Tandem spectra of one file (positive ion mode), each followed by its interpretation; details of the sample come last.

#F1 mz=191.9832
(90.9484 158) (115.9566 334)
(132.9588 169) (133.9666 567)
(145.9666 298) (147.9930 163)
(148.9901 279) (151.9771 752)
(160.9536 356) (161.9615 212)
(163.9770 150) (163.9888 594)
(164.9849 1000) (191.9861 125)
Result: Reads as inorganic or metal-containing ion. (p = 0.80). RT = 16 s

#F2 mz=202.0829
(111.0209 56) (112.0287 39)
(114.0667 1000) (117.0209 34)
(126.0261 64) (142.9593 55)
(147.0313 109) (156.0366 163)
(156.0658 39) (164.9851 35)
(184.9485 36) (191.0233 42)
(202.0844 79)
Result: Tentative formulas, best first: C7H12N3O4+ (score 0.11, explains 38%). Low-mass fragments fit 114.0667 C4H8N3O+. RT = 17 s

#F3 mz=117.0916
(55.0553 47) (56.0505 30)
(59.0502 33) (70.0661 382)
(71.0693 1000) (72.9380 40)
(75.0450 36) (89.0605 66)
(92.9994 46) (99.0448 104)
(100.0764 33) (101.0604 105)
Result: Low-mass fragments fit 101.0604 C5H9O2+, 89.0605 C4H9O2+, 70.0661 C4H8N+. RT = 16 s

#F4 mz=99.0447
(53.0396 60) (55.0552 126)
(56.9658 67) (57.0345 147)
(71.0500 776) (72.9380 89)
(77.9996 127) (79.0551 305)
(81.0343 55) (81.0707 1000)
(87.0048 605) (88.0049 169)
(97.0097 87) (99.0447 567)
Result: Tentative composition C5H7O2+. RT = 17 s

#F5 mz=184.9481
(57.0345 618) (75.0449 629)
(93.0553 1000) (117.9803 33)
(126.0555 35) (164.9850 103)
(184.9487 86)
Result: Not annotated. RT = 17 s

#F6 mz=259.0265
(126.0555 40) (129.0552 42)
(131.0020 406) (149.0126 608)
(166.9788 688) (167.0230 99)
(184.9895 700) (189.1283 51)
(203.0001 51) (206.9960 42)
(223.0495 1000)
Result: Reads as metal adduct ion. (p = 0.57). RT = 17 s

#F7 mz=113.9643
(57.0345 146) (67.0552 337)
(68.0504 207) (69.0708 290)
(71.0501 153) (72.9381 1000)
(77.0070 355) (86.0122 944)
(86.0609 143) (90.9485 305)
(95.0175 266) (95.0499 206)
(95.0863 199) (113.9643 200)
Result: Probably not a sample metabolite as such: iron adduct ion, FeC2H4NO+. A better scan would help confirm this. (p = 0.95). RT = 15 s

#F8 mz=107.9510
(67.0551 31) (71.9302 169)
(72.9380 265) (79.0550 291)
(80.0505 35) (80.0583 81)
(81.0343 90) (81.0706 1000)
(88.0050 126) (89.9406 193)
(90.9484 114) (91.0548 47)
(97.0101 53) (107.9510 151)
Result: Probably not a sample metabolite as such: iron adduct ion, FeH4O3+. (p = 0.97). RT = 17 s

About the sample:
Sample origin: Mus musculus
MS platform: Q-Exactive
Preparation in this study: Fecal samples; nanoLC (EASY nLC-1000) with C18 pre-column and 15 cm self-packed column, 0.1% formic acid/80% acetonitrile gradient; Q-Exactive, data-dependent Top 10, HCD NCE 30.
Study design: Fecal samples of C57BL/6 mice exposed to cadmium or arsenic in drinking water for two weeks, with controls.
Run details: time: 2 weeks exposure; method: nanoLC Q-Exactive positive DDA; strain: C57BL/6; medium: drinking water; material: feces
Project: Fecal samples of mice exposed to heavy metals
